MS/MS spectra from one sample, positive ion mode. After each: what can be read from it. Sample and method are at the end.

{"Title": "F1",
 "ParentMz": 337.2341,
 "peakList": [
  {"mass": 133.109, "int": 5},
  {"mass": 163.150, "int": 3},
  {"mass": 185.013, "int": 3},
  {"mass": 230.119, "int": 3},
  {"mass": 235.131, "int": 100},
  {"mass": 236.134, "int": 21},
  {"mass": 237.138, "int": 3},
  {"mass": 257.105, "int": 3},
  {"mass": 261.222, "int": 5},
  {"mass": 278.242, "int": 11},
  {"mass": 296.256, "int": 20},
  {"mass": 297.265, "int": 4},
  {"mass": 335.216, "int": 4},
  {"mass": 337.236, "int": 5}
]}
Best ion formula, uncertain: C18H34NaO4+. (p = 0.73). tR 6.4 min.
Candidates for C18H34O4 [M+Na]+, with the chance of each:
Dibutyl sebacate, CCCCOC(=O)CCCCCCCCC(=O)OCCCC 0.10
none of these 0.90

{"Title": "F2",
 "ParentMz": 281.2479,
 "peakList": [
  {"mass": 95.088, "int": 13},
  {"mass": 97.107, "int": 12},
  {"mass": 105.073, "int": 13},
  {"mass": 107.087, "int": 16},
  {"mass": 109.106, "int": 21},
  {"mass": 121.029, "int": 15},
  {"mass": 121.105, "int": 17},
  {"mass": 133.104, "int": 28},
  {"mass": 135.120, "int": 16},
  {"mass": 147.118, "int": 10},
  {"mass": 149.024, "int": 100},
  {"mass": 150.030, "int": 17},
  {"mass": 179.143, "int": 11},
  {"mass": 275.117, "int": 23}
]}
Best ion formula, uncertain: C18H33O2+. Some main peaks are unassigned, so the spectrum may be mixed. tR 6.4 min.

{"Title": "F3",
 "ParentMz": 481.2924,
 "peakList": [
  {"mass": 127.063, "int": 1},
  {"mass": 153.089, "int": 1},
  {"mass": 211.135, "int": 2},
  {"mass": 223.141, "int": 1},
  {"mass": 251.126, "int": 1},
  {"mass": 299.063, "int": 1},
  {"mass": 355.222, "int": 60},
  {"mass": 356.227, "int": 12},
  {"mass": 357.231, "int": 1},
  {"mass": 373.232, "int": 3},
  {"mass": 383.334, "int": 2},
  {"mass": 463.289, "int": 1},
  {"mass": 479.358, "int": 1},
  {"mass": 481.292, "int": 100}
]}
Best ion formula, uncertain: C28H42NaO5+. This scan alone may not settle the call. tR 7.3 min.

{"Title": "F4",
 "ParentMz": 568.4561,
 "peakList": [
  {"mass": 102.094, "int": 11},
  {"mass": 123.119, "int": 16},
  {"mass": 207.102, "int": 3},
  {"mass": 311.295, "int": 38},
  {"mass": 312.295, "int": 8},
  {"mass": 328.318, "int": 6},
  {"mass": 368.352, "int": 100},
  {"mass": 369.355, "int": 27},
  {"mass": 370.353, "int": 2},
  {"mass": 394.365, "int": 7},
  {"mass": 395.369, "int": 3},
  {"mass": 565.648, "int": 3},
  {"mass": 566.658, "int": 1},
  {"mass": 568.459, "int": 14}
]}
Ion C33H62NO6+, likely [M+H]+ of C33H61NO6; structure open. This scan alone may not settle the call. (p = 0.82). tR 7.4 min.
Candidates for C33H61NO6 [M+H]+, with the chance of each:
CCCCCCCCCCCCCCCCCC(=O)OCCN1C(C)(C)CC(OC(=O)CCC(=O)O)CC1(C)C (in silico) 0.18
none of these 0.82

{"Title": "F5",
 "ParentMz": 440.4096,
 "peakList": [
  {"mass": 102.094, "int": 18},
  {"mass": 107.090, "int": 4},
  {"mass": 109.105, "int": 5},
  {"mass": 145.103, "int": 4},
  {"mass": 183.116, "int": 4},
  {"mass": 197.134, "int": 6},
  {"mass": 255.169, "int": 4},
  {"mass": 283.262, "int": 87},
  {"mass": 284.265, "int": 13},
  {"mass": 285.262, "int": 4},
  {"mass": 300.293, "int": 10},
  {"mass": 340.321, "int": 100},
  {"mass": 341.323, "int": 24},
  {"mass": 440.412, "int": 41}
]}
The ion is C27H54NO3+. This scan alone may not settle the call. tR 6.8 min.

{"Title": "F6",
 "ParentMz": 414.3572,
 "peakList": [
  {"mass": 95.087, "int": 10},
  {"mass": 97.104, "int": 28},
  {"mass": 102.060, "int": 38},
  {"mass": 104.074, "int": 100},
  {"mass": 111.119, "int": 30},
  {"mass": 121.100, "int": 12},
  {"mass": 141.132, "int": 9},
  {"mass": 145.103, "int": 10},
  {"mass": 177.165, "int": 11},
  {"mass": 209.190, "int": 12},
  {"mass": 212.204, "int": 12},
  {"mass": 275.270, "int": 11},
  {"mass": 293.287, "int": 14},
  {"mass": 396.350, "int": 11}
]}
Mass differences fit H2O to 396.350. Best ion formula, uncertain: C24H48NO4+. This scan alone may not settle the call. Some main peaks are unassigned, so the spectrum may be mixed. tR 7.5 min.

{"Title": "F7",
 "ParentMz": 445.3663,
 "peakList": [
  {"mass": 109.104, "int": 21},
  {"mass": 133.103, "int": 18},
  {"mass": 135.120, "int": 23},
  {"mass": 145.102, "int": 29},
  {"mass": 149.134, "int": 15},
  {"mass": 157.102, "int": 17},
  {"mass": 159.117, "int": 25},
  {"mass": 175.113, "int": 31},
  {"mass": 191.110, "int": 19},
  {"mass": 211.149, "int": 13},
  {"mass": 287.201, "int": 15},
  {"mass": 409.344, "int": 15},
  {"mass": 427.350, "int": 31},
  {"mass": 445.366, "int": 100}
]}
Fragments with one fitting formula: 157.102 C12H13+, 149.134 C11H17+, 145.102 C11H13+, 133.103 C10H13+. tR 6.7 min.

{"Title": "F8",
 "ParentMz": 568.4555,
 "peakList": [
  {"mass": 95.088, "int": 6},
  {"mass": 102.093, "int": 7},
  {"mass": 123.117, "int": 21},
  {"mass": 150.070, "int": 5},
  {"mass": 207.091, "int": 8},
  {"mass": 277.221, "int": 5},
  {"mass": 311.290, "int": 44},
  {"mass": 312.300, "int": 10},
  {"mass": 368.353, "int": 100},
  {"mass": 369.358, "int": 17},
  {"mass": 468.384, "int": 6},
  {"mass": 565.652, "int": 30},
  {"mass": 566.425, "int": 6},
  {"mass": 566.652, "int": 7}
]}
Main product ions: 368.353 C23H46NO2+, 123.117 C9H15+. Best ion formula, uncertain: C33H62NO6+. (p = 0.56). tR 7.5 min.

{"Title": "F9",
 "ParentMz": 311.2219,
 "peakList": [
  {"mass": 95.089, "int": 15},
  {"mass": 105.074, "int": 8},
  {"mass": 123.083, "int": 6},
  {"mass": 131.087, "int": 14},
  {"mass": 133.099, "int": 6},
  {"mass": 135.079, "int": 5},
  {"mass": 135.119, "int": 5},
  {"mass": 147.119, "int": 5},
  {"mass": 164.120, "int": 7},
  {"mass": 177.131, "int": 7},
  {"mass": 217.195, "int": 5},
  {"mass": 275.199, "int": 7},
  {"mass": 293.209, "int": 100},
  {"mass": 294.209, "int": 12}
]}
Fragments: 217.195 C16H25+, 147.119 C11H15+, 135.119 C10H15+. Ion C18H31O4+, likely [M+H]+ of C18H30O4; structure open. tR 5.7 min.

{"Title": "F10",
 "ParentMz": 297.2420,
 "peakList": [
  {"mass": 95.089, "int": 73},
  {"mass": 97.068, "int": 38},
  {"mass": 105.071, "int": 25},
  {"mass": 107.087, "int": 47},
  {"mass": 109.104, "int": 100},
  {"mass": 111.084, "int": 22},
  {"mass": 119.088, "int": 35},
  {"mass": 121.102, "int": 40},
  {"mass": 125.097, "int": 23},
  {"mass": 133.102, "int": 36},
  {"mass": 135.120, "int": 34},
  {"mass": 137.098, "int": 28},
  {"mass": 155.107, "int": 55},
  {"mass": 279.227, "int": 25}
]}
Assigned ions: 155.107 C9H15O2+, 121.102 C9H13+. The ion is C18H33O3+. Some main peaks are unassigned, so the spectrum may be mixed. tR 6.5 min.

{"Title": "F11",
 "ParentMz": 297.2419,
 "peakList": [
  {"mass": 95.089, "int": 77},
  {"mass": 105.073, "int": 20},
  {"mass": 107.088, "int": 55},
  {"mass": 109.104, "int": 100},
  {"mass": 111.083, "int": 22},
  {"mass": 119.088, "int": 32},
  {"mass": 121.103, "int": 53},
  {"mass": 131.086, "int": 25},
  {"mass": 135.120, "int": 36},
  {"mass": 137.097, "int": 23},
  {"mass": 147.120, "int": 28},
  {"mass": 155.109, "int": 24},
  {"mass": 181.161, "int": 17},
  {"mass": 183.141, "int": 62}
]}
The ion is C18H33O3+. This scan alone may not settle the call. Some main peaks are unassigned, so the spectrum may be mixed. tR 6.5 min.

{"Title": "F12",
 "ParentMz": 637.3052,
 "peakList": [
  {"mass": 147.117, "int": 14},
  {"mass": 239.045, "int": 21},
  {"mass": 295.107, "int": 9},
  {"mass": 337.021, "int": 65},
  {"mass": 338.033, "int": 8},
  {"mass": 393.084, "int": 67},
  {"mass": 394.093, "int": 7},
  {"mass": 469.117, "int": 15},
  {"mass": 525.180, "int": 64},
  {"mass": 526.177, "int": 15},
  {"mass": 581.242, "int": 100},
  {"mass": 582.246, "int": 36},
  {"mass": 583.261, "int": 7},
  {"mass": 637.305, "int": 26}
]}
Main product ions: 581.242 C29H43O8P2+, 525.180 C25H35O8P2+, 239.045 C4H17O7P2+, 147.117 C11H15+. Best ion formula, uncertain: C33H51O8P2+. (p = 0.58). tR 7.6 min.
Candidates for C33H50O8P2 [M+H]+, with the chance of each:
CC(C)(C)c1ccc(OP2(=O)OCC3(CO2)COP(=O)(Oc2ccc(C(C)(C)C)cc2C(C)(C)C)OC3)c(C(C)(C)C)c1 0.47
none of these 0.53

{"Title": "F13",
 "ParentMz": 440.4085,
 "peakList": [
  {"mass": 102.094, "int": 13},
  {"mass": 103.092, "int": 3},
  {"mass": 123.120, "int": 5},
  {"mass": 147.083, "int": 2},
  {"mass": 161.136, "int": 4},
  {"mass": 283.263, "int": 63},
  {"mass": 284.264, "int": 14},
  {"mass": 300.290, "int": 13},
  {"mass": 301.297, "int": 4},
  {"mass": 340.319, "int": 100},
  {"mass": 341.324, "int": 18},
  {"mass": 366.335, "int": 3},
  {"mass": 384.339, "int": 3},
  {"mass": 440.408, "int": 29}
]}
The ion is C27H54NO3+. This scan alone may not settle the call. tR 6.7 min.

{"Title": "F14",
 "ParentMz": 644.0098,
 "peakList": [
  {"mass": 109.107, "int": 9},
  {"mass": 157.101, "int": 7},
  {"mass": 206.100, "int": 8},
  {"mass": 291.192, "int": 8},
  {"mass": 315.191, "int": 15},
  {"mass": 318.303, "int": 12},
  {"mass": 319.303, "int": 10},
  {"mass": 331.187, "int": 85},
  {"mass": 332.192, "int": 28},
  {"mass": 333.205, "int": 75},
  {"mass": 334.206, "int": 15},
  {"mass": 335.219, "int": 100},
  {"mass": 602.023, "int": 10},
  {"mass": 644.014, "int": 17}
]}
Fragments with one fitting formula: 157.101 C12H13+. tR 5.6 min.

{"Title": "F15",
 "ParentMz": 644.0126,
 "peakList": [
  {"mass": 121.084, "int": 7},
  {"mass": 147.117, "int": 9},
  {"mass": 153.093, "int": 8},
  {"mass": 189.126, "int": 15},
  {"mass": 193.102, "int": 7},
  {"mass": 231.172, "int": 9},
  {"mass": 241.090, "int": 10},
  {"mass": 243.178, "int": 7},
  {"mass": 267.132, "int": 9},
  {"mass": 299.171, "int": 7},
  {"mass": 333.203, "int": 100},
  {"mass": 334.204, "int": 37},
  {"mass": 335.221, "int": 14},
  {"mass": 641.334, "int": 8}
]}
Fragments with one fitting formula: 147.117 C11H15+. tR 5.7 min.

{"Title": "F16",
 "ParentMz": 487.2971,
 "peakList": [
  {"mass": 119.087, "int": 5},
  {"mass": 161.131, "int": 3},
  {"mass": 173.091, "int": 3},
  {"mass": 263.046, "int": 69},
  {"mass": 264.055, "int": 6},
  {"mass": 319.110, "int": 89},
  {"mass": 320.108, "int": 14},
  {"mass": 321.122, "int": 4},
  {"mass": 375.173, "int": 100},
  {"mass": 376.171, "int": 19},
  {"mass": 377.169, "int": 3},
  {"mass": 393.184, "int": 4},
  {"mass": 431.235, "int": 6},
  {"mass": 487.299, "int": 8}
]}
[M+H]+ of C29H43O4P; best candidate, uncertain: CC(C)(C)c1cc2c(c(C(C)(C)C)c1)OP(=O)(O)Oc1c(cc(C(C)(C)C)cc1C(C)(C)C)C2. This scan alone may not settle the call. (p = 0.53). tR 6.8 min.
Candidates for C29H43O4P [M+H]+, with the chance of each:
CC(C)(C)c1cc2c(c(C(C)(C)C)c1)OP(=O)(O)Oc1c(cc(C(C)(C)C)cc1C(C)(C)C)C2 0.53
none of these 0.47

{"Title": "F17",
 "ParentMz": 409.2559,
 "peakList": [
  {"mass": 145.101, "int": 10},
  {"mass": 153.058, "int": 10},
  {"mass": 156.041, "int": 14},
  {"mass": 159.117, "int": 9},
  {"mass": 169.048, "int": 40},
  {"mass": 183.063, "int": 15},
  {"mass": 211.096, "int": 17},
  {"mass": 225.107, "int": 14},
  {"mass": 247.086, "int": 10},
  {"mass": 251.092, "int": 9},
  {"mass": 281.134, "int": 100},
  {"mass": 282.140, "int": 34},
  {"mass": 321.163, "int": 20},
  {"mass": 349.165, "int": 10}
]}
Fragments with one fitting formula: 145.101 C11H13+. tR 5.8 min.

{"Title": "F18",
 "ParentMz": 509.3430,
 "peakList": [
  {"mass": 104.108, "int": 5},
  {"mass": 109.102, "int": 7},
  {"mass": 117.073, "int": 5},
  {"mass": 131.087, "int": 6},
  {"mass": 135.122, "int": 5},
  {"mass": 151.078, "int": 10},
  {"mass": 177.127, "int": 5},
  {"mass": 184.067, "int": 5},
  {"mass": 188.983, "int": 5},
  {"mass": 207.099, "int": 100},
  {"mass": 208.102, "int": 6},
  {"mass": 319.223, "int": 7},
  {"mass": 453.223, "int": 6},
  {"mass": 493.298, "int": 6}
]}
Fragments with one fitting formula: 109.102 C8H13+, 104.108 C5H14NO+. tR 6.7 min.

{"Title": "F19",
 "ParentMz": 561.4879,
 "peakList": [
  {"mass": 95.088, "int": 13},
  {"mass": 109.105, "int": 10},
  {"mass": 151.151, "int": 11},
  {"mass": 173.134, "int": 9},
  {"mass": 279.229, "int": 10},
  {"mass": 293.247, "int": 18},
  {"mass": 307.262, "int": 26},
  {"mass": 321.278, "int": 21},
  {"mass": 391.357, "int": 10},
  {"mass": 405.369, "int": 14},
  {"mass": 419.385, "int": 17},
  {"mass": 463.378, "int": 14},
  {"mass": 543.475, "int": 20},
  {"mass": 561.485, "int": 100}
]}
Fragments with one fitting formula: 173.134 C13H17+. tR 6.3 min.

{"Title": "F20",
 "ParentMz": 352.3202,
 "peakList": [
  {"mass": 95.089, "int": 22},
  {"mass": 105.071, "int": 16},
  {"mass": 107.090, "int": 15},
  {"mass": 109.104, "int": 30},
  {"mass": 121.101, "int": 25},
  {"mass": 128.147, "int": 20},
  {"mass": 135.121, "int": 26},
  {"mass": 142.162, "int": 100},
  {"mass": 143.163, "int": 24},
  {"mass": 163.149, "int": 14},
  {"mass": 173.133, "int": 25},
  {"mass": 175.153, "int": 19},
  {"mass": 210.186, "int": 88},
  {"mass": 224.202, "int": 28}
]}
Best ion formula, uncertain: C22H42NO2+. The call may need more than this one scan. Some main peaks are unassigned, so the spectrum may be mixed. tR 7.0 min.

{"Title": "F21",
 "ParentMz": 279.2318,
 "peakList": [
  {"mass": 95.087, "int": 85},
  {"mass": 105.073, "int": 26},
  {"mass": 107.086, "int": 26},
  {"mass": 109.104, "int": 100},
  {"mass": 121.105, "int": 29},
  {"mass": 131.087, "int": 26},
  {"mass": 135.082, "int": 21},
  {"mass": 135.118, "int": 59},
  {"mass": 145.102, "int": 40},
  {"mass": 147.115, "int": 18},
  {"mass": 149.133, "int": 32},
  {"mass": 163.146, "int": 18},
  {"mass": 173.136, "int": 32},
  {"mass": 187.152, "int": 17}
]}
The ion is C18H31O2+. This scan alone may not settle the call. Some main peaks are unassigned, so the spectrum may be mixed. tR 6.0 min.

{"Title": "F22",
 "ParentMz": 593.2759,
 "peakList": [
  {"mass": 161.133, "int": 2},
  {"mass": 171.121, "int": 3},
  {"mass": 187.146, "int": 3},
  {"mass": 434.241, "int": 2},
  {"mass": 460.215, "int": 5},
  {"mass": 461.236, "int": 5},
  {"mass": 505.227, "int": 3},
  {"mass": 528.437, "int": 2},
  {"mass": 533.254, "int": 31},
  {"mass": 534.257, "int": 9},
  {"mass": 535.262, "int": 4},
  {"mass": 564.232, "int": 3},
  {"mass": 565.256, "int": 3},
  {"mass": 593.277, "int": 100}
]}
Mass differences fit C5H8O4 to 461.236. Fragments with one fitting formula: 161.133 C12H17+. tR 7.6 min.

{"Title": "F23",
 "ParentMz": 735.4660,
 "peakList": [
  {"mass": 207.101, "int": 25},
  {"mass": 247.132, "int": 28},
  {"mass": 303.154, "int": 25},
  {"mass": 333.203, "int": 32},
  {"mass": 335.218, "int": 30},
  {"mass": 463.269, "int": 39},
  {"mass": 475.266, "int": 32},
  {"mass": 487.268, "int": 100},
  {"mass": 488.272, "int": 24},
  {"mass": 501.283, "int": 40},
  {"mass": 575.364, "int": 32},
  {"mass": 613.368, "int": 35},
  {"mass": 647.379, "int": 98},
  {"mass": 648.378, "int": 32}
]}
Assigned ions: 647.379 C34H56NaO10+, 501.283 C27H42NaO7+, 487.268 C26H40NaO7+, 475.266 C25H40NaO7+. Best ion formula, uncertain: C39H68NaO11+. (p = 0.51). tR 7.3 min.

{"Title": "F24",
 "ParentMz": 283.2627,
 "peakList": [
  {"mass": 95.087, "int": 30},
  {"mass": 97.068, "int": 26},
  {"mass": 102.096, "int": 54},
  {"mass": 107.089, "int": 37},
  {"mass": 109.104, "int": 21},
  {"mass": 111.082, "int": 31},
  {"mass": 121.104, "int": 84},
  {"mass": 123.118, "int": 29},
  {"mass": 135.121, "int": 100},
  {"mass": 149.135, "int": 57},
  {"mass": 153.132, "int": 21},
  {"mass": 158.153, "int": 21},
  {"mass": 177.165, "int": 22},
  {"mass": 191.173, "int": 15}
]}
The ion is C18H35O2+. This scan alone may not settle the call. Some main peaks are unassigned, so the spectrum may be mixed. tR 7.8 min.

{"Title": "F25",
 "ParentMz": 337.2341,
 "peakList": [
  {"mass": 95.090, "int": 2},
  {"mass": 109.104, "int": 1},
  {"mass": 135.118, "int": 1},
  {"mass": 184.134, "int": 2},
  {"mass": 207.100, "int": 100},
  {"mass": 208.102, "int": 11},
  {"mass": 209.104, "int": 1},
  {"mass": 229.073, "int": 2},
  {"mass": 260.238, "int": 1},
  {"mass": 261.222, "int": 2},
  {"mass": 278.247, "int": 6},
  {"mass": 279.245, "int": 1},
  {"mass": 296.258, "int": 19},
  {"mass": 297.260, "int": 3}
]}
Best ion formula, uncertain: C18H34NaO4+. This scan alone may not settle the call. (p = 0.72). tR 6.5 min.

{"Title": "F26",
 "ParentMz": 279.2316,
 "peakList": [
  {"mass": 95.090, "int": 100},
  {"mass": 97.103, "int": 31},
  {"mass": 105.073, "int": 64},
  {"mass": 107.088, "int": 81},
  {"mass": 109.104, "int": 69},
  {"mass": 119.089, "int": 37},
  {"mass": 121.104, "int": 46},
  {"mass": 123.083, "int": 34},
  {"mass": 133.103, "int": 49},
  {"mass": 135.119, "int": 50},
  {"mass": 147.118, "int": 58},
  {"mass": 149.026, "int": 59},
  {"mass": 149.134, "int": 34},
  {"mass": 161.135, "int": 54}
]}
Main product ions: 149.134 C11H17+, 147.118 C11H15+. The ion is C18H31O2+. Some main peaks are unassigned, so the spectrum may be mixed. tR 6.5 min.

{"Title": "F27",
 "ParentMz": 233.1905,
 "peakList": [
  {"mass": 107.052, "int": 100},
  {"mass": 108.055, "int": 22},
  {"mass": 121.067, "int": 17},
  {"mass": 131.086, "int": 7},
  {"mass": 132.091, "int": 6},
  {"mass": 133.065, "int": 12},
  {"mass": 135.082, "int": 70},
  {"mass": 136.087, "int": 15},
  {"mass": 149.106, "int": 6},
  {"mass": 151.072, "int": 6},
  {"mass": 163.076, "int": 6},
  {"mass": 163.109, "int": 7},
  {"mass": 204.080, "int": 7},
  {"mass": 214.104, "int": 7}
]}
Best ion formula, uncertain: C16H25O+. The call may need more than this one scan. Some main peaks are unassigned, so the spectrum may be mixed. tR 6.3 min.

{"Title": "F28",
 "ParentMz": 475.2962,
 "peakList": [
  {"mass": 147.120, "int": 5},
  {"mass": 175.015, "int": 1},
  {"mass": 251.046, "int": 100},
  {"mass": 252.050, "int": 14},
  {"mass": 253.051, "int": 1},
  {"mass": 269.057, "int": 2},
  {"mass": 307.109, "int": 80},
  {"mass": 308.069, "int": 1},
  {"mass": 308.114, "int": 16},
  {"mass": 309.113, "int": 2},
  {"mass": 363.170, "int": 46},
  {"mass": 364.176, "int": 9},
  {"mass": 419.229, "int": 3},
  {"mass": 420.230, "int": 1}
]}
Best ion formula, uncertain: C28H44O4P+. The call may need more than this one scan. tR 7.0 min.

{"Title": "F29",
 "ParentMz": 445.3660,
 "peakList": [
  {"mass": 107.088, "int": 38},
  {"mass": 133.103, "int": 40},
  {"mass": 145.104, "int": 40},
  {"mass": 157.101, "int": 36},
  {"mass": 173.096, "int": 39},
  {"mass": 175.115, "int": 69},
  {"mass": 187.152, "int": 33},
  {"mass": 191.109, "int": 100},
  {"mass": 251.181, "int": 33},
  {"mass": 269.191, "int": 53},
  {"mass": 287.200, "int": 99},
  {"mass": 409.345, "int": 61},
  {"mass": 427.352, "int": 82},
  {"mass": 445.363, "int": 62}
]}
Fragments with one fitting formula: 157.101 C12H13+. tR 6.6 min.

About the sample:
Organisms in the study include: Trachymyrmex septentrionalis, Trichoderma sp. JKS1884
Instrument: maXis
Study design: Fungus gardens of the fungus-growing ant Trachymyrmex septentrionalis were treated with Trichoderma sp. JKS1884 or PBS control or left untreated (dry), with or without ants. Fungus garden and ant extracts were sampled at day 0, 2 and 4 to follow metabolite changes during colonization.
Sample metadata: treatment: untreated (dry); material: fungus garden; time: day 0; extract: dichloromethane:methanol 2:1
Study: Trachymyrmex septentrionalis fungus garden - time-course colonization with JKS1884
